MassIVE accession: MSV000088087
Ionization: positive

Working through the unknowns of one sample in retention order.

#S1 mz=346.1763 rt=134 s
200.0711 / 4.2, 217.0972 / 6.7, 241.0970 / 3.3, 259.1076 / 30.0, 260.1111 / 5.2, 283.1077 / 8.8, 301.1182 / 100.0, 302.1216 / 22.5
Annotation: Main product ions: 301.1182 C16H17N2O4+, 283.1077 C16H15N2O3+, 259.1076 C14H15N2O3+. Tentative composition C18H24N3O4+.

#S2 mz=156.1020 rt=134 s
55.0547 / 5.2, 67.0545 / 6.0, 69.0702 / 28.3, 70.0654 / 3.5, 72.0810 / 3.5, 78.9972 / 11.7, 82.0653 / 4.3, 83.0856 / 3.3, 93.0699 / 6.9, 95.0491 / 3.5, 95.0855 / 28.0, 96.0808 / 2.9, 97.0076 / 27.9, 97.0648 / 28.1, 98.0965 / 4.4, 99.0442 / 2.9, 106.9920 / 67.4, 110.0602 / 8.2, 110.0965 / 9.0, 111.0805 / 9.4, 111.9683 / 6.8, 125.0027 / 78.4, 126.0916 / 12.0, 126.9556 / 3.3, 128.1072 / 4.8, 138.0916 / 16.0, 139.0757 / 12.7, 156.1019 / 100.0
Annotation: Fragment formulas: 97.0648 C6H9O+, 95.0855 C7H11+, 69.0702 C5H9+. Likely formula C8H13NO2 ([M+H]+, ion C8H14NO2+).

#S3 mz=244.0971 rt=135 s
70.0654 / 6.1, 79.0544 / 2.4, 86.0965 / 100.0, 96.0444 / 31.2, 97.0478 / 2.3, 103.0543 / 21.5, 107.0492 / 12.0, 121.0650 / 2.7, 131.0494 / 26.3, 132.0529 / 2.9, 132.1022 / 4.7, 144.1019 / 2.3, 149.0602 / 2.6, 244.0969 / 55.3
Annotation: Fragments: 131.0494 C9H7O+, 96.0444 C5H6NO+. Tentative composition C14H14NO3+.

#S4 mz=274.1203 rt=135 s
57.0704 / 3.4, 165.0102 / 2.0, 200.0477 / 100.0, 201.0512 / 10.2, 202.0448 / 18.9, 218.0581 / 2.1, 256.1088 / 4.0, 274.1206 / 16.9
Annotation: Tentative composition C13H21ClNO3+.
Ranked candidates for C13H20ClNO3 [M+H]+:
  CC(C)(C)NCC(O)c1cc(Cl)c(O)c(CO)c1 9%
  CC(C)(C)NCC(O)c1ccc(O)c(CO)c1Cl 3%
  other 88%

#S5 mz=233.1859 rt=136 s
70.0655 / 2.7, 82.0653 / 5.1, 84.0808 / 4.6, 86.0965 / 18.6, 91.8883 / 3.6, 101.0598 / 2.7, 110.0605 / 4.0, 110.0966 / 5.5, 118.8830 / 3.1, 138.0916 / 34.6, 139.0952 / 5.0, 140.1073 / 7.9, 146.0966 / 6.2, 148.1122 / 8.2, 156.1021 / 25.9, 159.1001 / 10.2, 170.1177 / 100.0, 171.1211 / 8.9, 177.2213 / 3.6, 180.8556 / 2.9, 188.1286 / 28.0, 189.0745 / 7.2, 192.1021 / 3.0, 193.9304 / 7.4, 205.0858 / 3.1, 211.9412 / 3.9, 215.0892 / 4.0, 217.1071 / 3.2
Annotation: Likely formula C11H21NO3 ([M+NH4]+, ion C11H25N2O3+).

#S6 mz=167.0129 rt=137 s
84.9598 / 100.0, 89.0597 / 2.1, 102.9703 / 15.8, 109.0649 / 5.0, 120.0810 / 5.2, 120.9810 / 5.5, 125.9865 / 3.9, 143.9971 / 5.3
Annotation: Reads as inorganic or metal-containing ion.

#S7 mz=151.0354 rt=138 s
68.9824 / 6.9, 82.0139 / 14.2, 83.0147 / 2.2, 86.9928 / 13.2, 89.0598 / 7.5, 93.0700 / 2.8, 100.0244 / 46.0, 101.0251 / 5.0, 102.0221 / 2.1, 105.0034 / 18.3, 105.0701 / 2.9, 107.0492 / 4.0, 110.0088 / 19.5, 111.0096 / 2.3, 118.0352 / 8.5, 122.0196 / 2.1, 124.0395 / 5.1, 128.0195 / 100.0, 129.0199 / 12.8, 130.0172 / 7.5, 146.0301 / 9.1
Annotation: Reads as magnesium adduct ion (MgC5H7N2O2+).

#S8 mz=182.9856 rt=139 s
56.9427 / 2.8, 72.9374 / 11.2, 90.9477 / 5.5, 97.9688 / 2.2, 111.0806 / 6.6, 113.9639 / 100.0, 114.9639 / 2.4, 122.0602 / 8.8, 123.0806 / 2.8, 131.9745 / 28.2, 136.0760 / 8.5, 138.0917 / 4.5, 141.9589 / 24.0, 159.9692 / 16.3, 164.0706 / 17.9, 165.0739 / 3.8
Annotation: Reads as inorganic or metal-containing ion.

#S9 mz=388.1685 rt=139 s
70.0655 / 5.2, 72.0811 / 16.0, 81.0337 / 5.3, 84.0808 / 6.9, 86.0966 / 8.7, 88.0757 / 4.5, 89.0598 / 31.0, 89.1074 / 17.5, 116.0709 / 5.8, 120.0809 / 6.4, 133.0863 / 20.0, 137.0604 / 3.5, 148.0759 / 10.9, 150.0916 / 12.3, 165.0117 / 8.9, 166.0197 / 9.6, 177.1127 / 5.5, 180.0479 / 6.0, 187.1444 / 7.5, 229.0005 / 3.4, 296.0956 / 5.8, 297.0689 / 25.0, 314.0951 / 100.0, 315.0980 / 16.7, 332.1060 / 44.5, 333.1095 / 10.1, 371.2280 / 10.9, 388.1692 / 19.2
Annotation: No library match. No confident formula. Neutral losses: C4H8 to 332.1060. Low-mass fragments fit 150.0916 C9H12NO+, 133.0863 C6H13O3+, 89.1074 C4H13N2+, 89.0598 C4H9O2+, 72.0811 C4H10N+.

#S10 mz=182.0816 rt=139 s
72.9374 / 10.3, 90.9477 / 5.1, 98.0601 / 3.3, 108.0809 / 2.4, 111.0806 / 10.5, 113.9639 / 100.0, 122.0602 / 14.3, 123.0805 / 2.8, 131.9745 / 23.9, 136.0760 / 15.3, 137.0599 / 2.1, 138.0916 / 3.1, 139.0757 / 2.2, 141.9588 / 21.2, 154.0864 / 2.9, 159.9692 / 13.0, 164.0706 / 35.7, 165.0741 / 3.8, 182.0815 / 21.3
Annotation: Peaks explained: 164.0706 C9H10NO2+, 136.0760 C8H10NO+, 122.0602 C7H8NO+, 111.0806 C7H11O+. Tentative composition C9H12NO3+. Much of the strong signal is not assigned to this ion.

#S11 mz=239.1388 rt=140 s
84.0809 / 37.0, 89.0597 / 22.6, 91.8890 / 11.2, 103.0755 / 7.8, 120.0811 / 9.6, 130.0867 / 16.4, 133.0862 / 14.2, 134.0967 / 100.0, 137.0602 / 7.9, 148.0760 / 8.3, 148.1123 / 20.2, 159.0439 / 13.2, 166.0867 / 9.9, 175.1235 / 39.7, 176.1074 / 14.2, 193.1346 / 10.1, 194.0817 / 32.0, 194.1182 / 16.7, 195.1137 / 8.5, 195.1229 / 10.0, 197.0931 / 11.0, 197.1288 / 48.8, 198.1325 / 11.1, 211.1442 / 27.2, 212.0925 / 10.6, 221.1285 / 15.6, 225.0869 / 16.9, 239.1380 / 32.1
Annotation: Likely formula C12H18N2O3 ([M+H]+, ion C12H19N2O3+). Class: Carboxylic acids and derivatives. This scan alone may not settle the call.
Ranked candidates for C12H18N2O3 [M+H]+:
  2-amino-6-(2-formyl-5-methylpyrrol-1-yl)hexanoic acid, Cc1ccc(C=O)n1CCCCC(N)C(=O)O (in silico) 13%
  other 87%

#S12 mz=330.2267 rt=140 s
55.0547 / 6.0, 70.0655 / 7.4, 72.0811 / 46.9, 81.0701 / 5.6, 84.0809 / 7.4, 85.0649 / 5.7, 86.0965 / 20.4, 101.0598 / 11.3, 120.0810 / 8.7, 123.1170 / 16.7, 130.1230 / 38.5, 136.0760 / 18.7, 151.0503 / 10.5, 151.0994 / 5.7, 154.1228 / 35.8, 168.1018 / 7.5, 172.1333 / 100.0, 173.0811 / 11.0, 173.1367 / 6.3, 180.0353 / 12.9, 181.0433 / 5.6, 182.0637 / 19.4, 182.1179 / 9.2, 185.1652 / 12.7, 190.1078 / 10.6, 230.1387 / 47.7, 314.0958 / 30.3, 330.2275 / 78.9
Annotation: Likely formula C17H31NO5 ([M+H]+, ion C17H32NO5+). This scan alone may not settle the call.

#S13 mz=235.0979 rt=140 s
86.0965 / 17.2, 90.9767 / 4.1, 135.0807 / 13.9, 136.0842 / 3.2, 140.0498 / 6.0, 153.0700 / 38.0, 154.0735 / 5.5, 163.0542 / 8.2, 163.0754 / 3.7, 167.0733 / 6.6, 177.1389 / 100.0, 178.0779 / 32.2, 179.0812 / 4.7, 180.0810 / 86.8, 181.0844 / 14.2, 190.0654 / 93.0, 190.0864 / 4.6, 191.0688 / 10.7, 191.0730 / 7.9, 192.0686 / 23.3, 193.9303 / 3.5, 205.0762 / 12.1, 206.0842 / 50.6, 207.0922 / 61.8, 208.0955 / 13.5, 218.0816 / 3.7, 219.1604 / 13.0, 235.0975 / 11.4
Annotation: Main product ions: 180.0810 C13H10N+, 153.0700 C12H9+, 140.0498 C10H6N+. Likely formula C14H10N4 ([M+H]+, ion C14H11N4+).

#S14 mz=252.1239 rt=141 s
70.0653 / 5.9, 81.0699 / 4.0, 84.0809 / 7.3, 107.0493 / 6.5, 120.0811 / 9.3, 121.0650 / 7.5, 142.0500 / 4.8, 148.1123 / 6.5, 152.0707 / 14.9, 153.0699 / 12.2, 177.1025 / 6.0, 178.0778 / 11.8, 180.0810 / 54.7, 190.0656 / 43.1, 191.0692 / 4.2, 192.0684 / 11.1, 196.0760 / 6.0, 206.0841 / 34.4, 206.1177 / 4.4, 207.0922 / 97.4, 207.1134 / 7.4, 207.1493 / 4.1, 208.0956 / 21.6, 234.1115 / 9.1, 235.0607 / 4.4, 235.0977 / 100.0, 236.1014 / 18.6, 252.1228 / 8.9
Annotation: Assigned ions: 235.0977 C14H11N4+, 120.0811 C8H10N+, 81.0699 C6H9+, 70.0653 C4H8N+. Tentative composition C14H14N5+.

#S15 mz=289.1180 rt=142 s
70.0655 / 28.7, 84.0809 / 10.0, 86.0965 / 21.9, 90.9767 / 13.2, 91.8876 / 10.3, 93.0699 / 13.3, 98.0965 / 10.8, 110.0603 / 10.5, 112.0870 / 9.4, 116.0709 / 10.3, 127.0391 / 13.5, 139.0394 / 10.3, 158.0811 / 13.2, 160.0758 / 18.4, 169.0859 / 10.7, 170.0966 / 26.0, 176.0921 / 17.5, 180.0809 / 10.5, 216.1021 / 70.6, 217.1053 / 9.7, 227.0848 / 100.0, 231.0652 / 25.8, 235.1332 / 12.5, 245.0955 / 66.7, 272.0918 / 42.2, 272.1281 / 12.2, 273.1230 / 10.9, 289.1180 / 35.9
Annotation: The ion is C15H17N2O4+. This scan alone may not settle the call.

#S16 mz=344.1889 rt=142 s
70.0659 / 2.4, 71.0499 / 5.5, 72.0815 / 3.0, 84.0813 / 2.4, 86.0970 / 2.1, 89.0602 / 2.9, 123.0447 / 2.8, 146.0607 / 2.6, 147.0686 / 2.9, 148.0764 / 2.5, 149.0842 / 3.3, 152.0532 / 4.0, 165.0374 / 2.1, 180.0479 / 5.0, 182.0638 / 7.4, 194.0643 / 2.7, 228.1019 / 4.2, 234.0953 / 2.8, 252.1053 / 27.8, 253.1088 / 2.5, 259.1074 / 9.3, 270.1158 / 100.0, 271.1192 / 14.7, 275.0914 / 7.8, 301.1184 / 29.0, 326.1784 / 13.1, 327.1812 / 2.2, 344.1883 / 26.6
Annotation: Fragments: 326.1784 C17H28NO3S+, 270.1158 C13H20NO3S+, 182.0638 C9H12NOS+. Likely formula C17H29NO4S ([M+H]+, ion C17H30NO4S+).

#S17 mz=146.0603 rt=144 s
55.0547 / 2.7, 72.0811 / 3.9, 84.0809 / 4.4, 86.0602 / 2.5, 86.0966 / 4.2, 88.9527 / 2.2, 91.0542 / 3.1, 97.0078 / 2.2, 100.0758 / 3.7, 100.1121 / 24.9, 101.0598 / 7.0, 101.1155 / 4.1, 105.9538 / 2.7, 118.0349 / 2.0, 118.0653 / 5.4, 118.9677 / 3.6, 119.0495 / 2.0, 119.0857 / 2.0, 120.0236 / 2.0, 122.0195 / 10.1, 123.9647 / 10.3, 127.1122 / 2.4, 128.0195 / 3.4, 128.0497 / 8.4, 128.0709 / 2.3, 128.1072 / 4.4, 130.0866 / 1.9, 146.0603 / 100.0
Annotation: The ion is C9H8NO+. This scan alone may not settle the call.

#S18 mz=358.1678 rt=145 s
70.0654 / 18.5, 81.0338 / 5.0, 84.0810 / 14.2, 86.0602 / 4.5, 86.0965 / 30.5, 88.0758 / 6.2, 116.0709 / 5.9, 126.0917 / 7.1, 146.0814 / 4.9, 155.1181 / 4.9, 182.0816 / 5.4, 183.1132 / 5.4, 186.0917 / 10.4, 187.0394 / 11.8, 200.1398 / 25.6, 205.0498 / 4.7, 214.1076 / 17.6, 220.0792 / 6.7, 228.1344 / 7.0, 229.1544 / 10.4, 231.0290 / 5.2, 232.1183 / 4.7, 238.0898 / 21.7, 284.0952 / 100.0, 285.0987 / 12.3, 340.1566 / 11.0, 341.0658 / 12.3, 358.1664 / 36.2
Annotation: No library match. Formula candidates: C17H28NO5S+ (65% of fragment height). Neutral losses: H2O to 340.1566. Low-mass fragments fit 126.0917 C7H12NO+, 88.0758 C4H10NO+, 86.0965 C5H12N+, 84.0810 C5H10N+, 70.0654 C4H8N+.

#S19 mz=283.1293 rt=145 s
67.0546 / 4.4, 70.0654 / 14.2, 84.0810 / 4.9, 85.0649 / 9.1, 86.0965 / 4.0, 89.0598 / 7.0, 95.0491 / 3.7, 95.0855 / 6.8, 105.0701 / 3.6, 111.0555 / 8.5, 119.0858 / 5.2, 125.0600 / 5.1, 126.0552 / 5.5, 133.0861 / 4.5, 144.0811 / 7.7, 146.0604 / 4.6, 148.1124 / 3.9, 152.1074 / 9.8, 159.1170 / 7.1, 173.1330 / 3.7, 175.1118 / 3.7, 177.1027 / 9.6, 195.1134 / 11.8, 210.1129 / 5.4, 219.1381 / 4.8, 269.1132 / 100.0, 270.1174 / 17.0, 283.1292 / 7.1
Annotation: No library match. Formula candidates: C13H19N2O5+ (90% of fragment height). Low-mass fragments fit 152.1074 C9H14NO+, 144.0811 C10H10N+, 111.0555 C5H7N2O+, 85.0649 C5H9O+, 70.0654 C4H8N+.
